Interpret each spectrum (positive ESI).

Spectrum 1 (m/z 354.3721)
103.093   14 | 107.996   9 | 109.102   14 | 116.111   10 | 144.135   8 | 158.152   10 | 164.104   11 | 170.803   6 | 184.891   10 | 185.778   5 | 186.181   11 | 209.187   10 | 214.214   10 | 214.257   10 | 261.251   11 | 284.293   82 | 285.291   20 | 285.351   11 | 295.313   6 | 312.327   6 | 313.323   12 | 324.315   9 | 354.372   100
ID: Tentatively N-undecyldodecanamide, CCCCCCCCCCCNC(=O)CCCCCCCCCCC or a related isomer (C23H47NO, [M+H]+). It comes off at 617 s.

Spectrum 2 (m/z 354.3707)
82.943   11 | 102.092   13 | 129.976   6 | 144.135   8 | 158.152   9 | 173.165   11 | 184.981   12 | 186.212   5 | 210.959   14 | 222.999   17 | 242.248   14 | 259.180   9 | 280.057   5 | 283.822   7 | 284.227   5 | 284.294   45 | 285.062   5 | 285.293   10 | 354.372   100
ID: C23H48NO+; most likely C23H47NO as [M+H]+. No structure assigned. It comes off at 616 s.

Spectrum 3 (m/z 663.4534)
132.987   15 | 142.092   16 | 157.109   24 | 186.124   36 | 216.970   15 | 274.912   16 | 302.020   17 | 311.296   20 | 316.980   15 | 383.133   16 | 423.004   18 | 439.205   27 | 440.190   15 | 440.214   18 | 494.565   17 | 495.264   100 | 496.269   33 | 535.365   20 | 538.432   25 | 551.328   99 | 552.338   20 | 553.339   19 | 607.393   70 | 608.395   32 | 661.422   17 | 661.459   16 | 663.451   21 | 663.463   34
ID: [M+H]+ of C42H63O4P; best candidate, uncertain: Tris(2,4-di-tert-butylphenyl)phosphate, CC(C)(C)c1ccc(OP(=O)(Oc2ccc(C(C)(C)C)cc2C(C)(C)C)Oc2ccc(C(C)(C)C)cc2C(C)(C)C)c(C(C)(C)C)c1. It comes off at 782 s.

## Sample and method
Instrument: maXis
Method: maXis instrument
Run type: blank
Study: ref Bacteria Proteobacteria Betaproteobacteria Burkholderiales Alcaligenaceae Achromobacter xylosoxidans VVP203
Accession: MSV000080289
